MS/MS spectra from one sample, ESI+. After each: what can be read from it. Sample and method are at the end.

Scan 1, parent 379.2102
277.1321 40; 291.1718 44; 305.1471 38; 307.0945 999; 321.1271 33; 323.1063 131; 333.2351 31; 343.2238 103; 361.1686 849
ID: Composition C21H31O6+; not identified further. A better scan would help confirm this. Some main peaks are unassigned, so the spectrum may be mixed. Elutes at 221 s.

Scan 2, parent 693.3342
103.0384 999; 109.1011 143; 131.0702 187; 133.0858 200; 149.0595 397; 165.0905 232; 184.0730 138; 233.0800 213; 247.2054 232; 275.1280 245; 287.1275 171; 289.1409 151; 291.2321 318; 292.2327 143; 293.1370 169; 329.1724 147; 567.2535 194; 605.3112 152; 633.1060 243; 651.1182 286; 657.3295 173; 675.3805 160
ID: By mass alone: 133.0858 C6H13O3+, 131.0702 C6H11O3+, 109.1011 C8H13+, 103.0384 C4H7O3+. Commonly read as 133.0858 (polyethylene glycol unit), though other structures fit. Formula candidates: C36H50N2NaO10+, score 0.12. Elutes at 316 s.

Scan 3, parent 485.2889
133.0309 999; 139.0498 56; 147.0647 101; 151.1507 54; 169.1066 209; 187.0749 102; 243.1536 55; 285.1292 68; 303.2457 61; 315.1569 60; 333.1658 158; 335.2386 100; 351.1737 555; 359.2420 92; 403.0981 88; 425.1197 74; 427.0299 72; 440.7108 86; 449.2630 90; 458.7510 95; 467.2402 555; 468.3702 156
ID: By mass alone: 147.0647 C6H11O4+, 139.0498 C6H7N2O2+. Elutes at 13 s.

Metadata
Source given for the study: soil microbial community
Instrument: LTQ Orbitrap Velos Pro
Preparation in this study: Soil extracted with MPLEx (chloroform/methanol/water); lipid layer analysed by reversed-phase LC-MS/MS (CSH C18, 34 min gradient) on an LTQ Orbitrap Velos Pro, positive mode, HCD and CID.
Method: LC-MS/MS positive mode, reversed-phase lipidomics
Time: 180 min after wet-up
Material: arid grassland soil
Treatment: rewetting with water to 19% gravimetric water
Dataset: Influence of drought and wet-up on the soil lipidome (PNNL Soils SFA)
Keywords: soil lipidomics, drought, wet-up
